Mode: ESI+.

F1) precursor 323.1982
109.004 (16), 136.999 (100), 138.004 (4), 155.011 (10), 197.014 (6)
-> [M+H]+ of C15H31O5P, probably butyl 3-dibutoxyphosphorylpropanoate, CCCCOC(=O)CCP(=O)(OCCCC)OCCCC. Likely class: Organic phosphonic acids and derivatives. (p = 0.71). It comes off at 6.5 min.
Structure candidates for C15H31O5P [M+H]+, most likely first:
- butyl 3-dibutoxyphosphorylpropanoate, CCCCOC(=O)CCP(=O)(OCCCC)OCCCC 71%
- not listed 29%
Peaks:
- 136.999 C3H6O4P+
- 109.004 C2H6O3P+

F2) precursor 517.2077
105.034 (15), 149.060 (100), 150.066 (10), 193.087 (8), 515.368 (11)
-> Ion formula probably C27H33O10+. This ion alone may not settle the call. (p = 0.89). It comes off at 6.5 min.
Peaks:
- 193.087 C11H13O3+
- 149.060 C9H9O2+
- 105.034 C7H5O+

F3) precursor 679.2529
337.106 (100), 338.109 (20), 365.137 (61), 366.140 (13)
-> Ion formula probably C38H40NaO10+. This ion alone may not settle the call. (p = 0.72). It comes off at 6.6 min.

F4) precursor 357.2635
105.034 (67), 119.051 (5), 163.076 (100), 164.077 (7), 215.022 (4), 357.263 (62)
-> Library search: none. Formula candidates: C20H37O5+ 0.63. The first would be C20H36O5 as [M+H]+. If C20H37O5+: assigned ions: 163.076 C10H11O2+, 119.051 C8H7O+, 105.034 C7H5O+. It comes off at 6.6 min.

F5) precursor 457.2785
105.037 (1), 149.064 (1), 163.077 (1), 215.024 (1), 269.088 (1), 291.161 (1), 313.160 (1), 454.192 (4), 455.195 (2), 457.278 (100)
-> Ion formula probably C22H42NaO8+. It comes off at 6.6 min.

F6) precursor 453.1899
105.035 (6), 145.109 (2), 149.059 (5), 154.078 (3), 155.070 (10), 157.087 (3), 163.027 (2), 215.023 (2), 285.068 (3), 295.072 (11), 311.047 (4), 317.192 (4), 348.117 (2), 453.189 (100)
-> Ion formula probably C24H30NaO7+. (p = 0.51). It comes off at 6.7 min.
Peaks:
- 453.189 C24H30NaO7+ (precursor)
- 157.087 C8H13O3+
- 105.035 C7H5O+

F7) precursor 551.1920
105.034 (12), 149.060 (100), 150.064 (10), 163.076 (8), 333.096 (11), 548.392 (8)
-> C30H31O10+; most likely C30H30O10 as [M+H]+. No structure assigned. (p = 0.85). It comes off at 6.7 min.
Structure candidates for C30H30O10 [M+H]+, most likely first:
- O=C(OCCOCCOC(=O)c1ccccc1C(=O)OCCOCCOC(=O)c1ccccc1)c1ccccc1 (in silico) 19%
- not listed 81%
Peaks:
- 333.096 C17H17O7+
- 163.076 C10H11O2+
- 149.060 C9H9O2+
- 105.034 C7H5O+

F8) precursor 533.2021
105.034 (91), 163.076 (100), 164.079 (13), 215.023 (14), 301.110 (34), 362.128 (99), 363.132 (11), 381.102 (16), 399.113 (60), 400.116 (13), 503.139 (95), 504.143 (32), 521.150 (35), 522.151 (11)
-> Ion formula probably C26H26FN8O4+. The call may need more than this one scan. (p = 0.71). It comes off at 6.7 min.
Structure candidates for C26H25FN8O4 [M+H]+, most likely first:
- C#CCN(Cc1cc2c(=O)[nH]c(C)nc2cc1C)c1ccc(C(=O)NC(CCc2nn[nH]n2)C(=O)O)c(F)c1 50%
- not listed 50%

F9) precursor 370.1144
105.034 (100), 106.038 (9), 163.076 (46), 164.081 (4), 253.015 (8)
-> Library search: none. No formula scored well. It comes off at 6.7 min.

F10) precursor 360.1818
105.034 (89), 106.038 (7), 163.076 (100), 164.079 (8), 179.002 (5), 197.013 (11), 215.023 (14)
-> Tentatively Di(propylene glycol) dibenzoate, CC(COCC(C)OC(=O)c1ccccc1)OC(=O)c1ccccc1 (C20H22O5, [M+NH4]+). Likely class: Benzene and substituted derivatives. (p = 0.62). It comes off at 6.7 min.
Structure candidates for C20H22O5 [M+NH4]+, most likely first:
- Di(propylene glycol) dibenzoate, CC(COCC(C)OC(=O)c1ccccc1)OC(=O)c1ccccc1 62%
- 2-(2-benzoyloxypropoxy)propyl benzoate, CC(COC(=O)c1ccccc1)OCC(C)OC(=O)c1ccccc1 14%
- 2-(1-benzoyloxypropan-2-yloxy)propyl benzoate, CC(COC(=O)c1ccccc1)OC(C)COC(=O)c1ccccc1 6%
- 3-(3-benzoyloxypropoxy)propyl benzoate, O=C(OCCCOCCCOC(=O)c1ccccc1)c1ccccc1 4%
- not listed 14%
Peaks:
- 163.076 C10H11O2+
- 105.034 C7H5O+

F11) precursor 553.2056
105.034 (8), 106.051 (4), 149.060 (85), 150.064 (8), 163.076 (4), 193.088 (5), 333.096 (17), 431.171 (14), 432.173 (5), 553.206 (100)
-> C28H34NaO10+; most likely C28H34O10 as [M+Na]+. No structure assigned. (p = 0.76). It comes off at 6.8 min.
Structure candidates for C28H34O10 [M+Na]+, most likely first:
- bis[2-(2-benzoyloxyethoxy)ethyl] hexanedioate, O=C(CCCCC(=O)OCCOCCOC(=O)c1ccccc1)OCCOCCOC(=O)c1ccccc1 30%
- not listed 70%
Peaks:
- 553.206 C28H34NaO10+ (precursor)
- 193.088 C11H13O3+
- 163.076 C10H11O2+
- 149.060 C9H9O2+
- 105.034 C7H5O+

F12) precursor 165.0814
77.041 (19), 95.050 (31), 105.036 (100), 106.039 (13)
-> Ion formula probably C10H11O2+. The selected precursor is its M+2 isotope peak. It comes off at 6.8 min.

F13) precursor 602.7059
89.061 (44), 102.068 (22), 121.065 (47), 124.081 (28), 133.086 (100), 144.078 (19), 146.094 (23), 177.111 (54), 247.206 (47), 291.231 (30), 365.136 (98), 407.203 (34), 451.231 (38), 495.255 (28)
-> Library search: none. No formula scored well. By mass alone: 89.061 C4H9O2+. It comes off at 6.9 min.

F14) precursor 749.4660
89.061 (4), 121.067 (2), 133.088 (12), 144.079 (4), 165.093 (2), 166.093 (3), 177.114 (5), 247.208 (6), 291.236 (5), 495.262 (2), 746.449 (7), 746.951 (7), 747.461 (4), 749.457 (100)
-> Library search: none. No formula scored well. By mass alone: 89.061 C4H9O2+. It comes off at 6.9 min.

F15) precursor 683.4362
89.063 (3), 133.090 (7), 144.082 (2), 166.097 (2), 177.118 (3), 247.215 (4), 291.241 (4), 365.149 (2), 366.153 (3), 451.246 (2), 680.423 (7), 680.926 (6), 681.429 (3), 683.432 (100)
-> Ion formula probably C35H64NaO11+. A better scan would help confirm this. It comes off at 7.0 min.

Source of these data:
Organism: Homo sapiens
Instrument: maXis
Preparation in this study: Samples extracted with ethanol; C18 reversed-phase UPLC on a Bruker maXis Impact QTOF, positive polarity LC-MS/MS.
Sample: clinical group: healthy late preterm infant; material: skin swab; method: C18 RP-UPLC maXis Impact positive mode
MassIVE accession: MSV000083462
